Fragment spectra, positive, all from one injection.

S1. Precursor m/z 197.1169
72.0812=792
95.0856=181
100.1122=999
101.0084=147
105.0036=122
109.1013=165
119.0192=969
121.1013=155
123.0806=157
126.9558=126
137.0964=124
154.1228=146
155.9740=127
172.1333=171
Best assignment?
Mass differences fit C2H4O2 to 137.0964. Low-mass fragments fit 137.0964 C9H13O+, 123.0806 C8H11O+, 121.1013 C9H13+, 109.1013 C8H13+, 95.0856 C7H11+, 72.0812 C4H10N+. Retention 52 s.

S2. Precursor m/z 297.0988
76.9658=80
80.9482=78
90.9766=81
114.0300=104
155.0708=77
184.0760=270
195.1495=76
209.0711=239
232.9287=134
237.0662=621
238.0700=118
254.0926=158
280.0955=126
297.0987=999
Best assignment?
Candidate ion formulas, none certain: C15H13N4O3+, score 0.47. Mass differences fit HNCO to 254.0926. Low-mass fragments fit 155.0708 C8H11O3+. Retention 175 s.

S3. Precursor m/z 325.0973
92.0496=163 (C6H6N+)
108.0446=365 (C6H6NO+)
142.0613=428 (C5H8N3O2+)
144.1388=106
156.0116=999 (C6H6NO2S+)
170.0927=410 (C7H12N3O2+)
209.1176=345
230.8687=186
237.1128=413
248.8795=114
280.9054=129
297.0653=199 (C11H13N4O4S+)
303.9219=192
325.0966=872 (C13H17N4O4S+ precursor)
Annotation?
Likely formula C13H16N4O4S ([M+H]+, ion C13H17N4O4S+). (p = 0.80). Retention 211 s.
Chance of each structure for C13H16N4O4S [M+H]+: CCOCn1ccc(NS(=O)(=O)c2ccc(N)cc2)nc1=O 14%; CCOc1ncnc(NS(=O)(=O)c2ccc(N)cc2)c1OC 4%; other 82%

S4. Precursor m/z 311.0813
57.0704=105 (C4H9+)
92.0494=143 (C6H6N+)
97.0650=113 (C6H9O+)
108.0446=391 (C6H6NO+)
156.0116=675 (C6H6NO2S+)
156.0770=798 (C6H10N3O2+)
209.1175=770
210.1208=115
214.0325=313
218.0235=98 (C6H8N3O4S+)
237.1125=465
245.1036=134 (C12H13N4O2+)
293.1744=171
311.0810=999 (C12H15N4O4S+ precursor)
What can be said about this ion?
Tentatively Sulfadimethoxine, COc1cc(NS(=O)(=O)c2ccc(N)cc2)nc(OC)n1 (C12H14N4O4S, [M+H]+). (p = 0.69). Retention 226 s.
Chance of each structure for C12H14N4O4S [M+H]+: Sulfadimethoxine, COc1cc(NS(=O)(=O)c2ccc(N)cc2)nc(OC)n1 69%; sulphamoprine, COc1cc(OC)nc(NS(=O)(=O)c2ccc(N)cc2)n1 19%; Sulfadoxine, COc1ncnc(NS(=O)(=O)c2ccc(N)cc2)c1OC 5%; other 7%

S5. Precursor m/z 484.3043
58.9613=55
86.0966=210 (C5H12N+)
89.0599=150 (C4H9O2+)
101.0599=157 (C5H9O2+)
101.0764=51
104.1072=914 (C5H14NO+)
124.9999=93 (C2H6O4P+)
184.0735=999 (C5H15NO4P+)
200.9870=52
202.1079=76 (C9H16NO4+)
309.1661=62
387.9492=57
407.7521=57
464.1295=58
What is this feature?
A weak lead: LPC 14:0;O, C22H46NO8P, [M+H]+. (p = 0.90). Retention 251 s.

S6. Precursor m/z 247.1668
57.0704=39
91.0542=55 (C7H7+)
109.0650=38
119.0857=60
124.0871=999 (C6H10N3+)
125.0905=58
135.0807=50
148.0872=42 (C8H10N3+)
155.0165=40
193.1227=90
237.9076=31
247.1671=56 (C12H19N6+ precursor)
Which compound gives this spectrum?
Ion formula probably C12H19N6+. A better scan would help confirm this. (p = 0.90). Retention 272 s.

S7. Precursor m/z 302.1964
57.0704=968 (C4H9+)
91.0543=163 (C7H7+)
167.1066=292 (C10H15O2+)
169.0861=210 (C9H13O3+)
197.1535=122 (C12H21O2+)
206.8877=185
207.1382=140 (C13H19O2+)
208.8833=999
211.1334=209 (C12H19O3+)
225.1488=278 (C13H21O3+)
226.8938=642
253.1437=368 (C14H21O4+)
267.1597=242 (C15H23O4+)
280.8678=427
Annotation?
Likely formula C15H24O5 ([M+NH4]+, ion C15H28NO5+). (p = 0.97). Retention 297 s.

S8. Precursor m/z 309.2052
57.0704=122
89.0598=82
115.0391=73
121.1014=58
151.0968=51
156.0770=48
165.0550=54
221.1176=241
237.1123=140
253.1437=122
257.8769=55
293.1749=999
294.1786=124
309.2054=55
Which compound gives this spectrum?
Mass differences fit C4H8 to 253.1437. Low-mass fragments fit 151.0968 C6H15O4+, 121.1014 C9H13+, 115.0391 C5H7O3+, 89.0598 C4H9O2+, 57.0704 C4H9+. Retention 305 s.

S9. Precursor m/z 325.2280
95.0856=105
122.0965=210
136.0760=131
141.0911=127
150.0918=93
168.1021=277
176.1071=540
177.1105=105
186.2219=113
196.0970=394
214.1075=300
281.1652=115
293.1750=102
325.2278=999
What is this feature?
Ion formula C21H29N2O+; adduct and structure open. Retention 323 s.

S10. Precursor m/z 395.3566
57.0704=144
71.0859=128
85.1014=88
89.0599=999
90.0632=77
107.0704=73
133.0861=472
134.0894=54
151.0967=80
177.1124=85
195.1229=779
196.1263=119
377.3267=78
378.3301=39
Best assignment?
Likely formula C21H44O5 ([M+NH4]+, ion C21H48NO5+). What was isolated is the M+1 isotope of that ion. (p = 0.91). Retention 369 s.

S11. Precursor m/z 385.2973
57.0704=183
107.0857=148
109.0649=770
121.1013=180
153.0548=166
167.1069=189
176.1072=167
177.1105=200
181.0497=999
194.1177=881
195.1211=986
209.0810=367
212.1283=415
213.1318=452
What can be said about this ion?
Low-mass fragments fit 167.1069 C10H15O2+, 153.0548 C8H9O3+, 121.1013 C9H13+, 109.0649 C7H9O+, 107.0857 C8H11+, 57.0704 C4H9+. Retention 372 s.

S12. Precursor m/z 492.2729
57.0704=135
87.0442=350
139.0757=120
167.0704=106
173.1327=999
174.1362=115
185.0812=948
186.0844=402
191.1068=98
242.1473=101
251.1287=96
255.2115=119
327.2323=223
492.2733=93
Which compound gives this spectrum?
Low-mass fragments fit 173.1327 C13H17+, 167.0704 C9H11O3+, 139.0757 C8H11O2+, 87.0442 C4H7O2+, 57.0704 C4H9+. Retention 380 s.

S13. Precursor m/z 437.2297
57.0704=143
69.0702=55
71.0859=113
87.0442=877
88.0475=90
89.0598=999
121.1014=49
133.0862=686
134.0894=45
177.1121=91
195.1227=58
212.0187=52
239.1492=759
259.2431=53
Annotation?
Candidate ion formulas, none certain: C20H38O8P+, score 0.24. Low-mass fragments fit 133.0862 C6H13O3+, 89.0598 C4H9O2+, 87.0442 C4H7O2+, 71.0859 C5H11+, 69.0702 C5H9+. Commonly read as 133.0862 (polyethylene glycol unit), 89.0598 (polyethylene glycol unit), though other structures fit. Retention 396 s.

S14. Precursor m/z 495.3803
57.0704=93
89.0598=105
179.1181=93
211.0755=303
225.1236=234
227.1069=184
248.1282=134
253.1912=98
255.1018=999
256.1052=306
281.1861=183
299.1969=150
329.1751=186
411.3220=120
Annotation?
Low-mass fragments fit 89.0598 C4H9O2+, 57.0704 C4H9+. Retention 407 s.

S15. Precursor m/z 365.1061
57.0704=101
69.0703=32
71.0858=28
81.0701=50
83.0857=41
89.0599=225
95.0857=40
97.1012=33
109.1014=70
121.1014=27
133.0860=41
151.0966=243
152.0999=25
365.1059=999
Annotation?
Candidate ion formulas, none certain: C17H19FN2O4P+, score 0.39; C12H22NaO11+, score 0.22; C18H21O6S+, score 0.15. Low-mass fragments fit 151.0966 C6H15O4+, 133.0860 C6H13O3+, 121.1014 C9H13+, 109.1014 C8H13+, 97.1012 C7H13+, 95.0857 C7H11+, 89.0599 C4H9O2+, 83.0857 C6H11+, 81.0701 C6H9+, 71.0858 C5H11+, 69.0703 C5H9+, 57.0704 C4H9+. Commonly read as 133.0860 (polyethylene glycol unit), 89.0599 (polyethylene glycol unit), though other structures fit. Retention 410 s.

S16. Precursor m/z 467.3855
57.0704=258 (C4H9+)
71.0859=322 (C5H11+)
109.1013=82 (C8H13+)
136.1123=301 (C9H14N+)
150.0916=123 (C9H12NO+)
155.1068=113 (C9H15O2+)
164.1072=225 (C10H14NO+)
180.1022=86 (C10H14NO2+)
182.1178=325 (C10H16NO2+)
190.0864=722 (C11H12NO2+)
208.0971=379 (C11H14NO3+)
210.1127=999 (C11H16NO3+)
226.1077=376 (C11H16NO4+)
228.1234=471 (C11H18NO4+)
Annotation?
Ion formula probably C27H51N2O4+. Another ion of the same compound would help confirm this. (p = 0.52). Retention 430 s.

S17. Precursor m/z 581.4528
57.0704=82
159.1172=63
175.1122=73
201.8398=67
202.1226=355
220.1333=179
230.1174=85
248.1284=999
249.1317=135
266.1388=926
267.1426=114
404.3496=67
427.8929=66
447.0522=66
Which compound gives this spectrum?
Low-mass fragments fit 159.1172 C12H15+, 57.0704 C4H9+. Retention 436 s.

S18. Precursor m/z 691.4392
57.0704=203 (C4H9+)
159.0806=207 (C11H11O+)
161.0962=187 (C11H13O+)
177.0913=175 (C11H13O2+)
187.0757=324 (C12H11O2+)
189.0913=173 (C12H13O2+)
205.0861=704 (C12H13O3+)
223.0969=122 (C12H15O4+)
233.0811=355 (C13H13O4+)
251.0914=999 (C13H15O5+)
252.0943=93
259.1440=211
269.1023=376 (C13H17O6+)
325.1637=98
Which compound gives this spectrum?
Ion formula probably C37H64NaO10+. Another ion of the same compound would help confirm this. (p = 0.72). Retention 448 s.

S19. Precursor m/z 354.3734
57.0704=20 (C4H9+)
60.0449=17 (C2H6NO+)
71.0858=19 (C5H11+)
88.0760=33 (C4H10NO+)
88.1123=11 (C5H14N+)
89.0600=8
102.0914=16 (C5H12NO+)
109.1013=6
157.8842=6
175.1494=7
256.1992=7
284.2952=157 (C18H38NO+)
285.2986=27
354.3735=999 (C23H48NO+ precursor)
Identity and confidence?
Likely formula C23H47NO ([M+H]+, ion C23H48NO+). Likely class: Fatty Acyls. (p = 0.95). Retention 453 s.
Chance of each structure for C23H47NO [M+H]+: amylamine-C18:0, CCCCCCCCCCCCCCCCCC(=O)NCCCCC 30%; N-(3-methylbutyl)octadecanamide, CCCCCCCCCCCCCCCCCC(=O)NCCC(C)C 14%; CCCCCNC(=O)CCCCCCCCCCCCCCC(C)C (in silico) 5%; CCCCCCCCCCCCCCCCCC(=O)NCC(C)CC (in silico) 4%; other 47%

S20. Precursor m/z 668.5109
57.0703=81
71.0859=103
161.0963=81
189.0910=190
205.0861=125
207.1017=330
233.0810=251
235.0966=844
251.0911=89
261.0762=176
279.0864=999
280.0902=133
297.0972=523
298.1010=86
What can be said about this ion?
Low-mass fragments fit 71.0859 C5H11+, 57.0703 C4H9+. Retention 467 s.

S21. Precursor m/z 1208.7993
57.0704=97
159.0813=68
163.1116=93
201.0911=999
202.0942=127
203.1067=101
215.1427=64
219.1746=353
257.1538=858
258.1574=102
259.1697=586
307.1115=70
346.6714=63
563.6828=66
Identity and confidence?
Low-mass fragments fit 163.1116 C11H15O+, 57.0704 C4H9+. Retention 468 s.

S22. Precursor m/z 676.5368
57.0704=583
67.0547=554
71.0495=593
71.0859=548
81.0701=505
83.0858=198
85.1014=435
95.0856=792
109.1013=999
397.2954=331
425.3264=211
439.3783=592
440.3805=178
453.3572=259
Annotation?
Low-mass fragments fit 109.1013 C8H13+, 95.0856 C7H11+, 85.1014 C6H13+, 83.0858 C6H11+, 81.0701 C6H9+, 71.0859 C5H11+, 71.0495 C4H7O+, 67.0547 C5H7+, 57.0704 C4H9+. Retention 484 s.

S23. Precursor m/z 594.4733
57.0704=281 (C4H9+)
67.0547=494 (C5H7+)
69.0703=241 (C5H9+)
71.0495=664 (C4H7O+)
71.0859=274 (C5H11+)
79.0545=297 (C6H7+)
81.0701=637 (C6H9+)
93.0700=465 (C7H9+)
95.0856=490 (C7H11+)
107.0856=397 (C8H11+)
135.1170=614 (C10H15+)
297.2062=999 (C17H29O4+)
299.2220=859 (C17H31O4+)
407.3160=309 (C25H43O4+)
What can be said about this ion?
Ion formula probably C35H64NO6+. Retention 485 s.

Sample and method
Organism or sample type: Mus musculus
Mass spectrometer: Q Exactive
Sample: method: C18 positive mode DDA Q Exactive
Study: Maternal Infant Mouse Antibiotics
Tags: antibiotics, milk
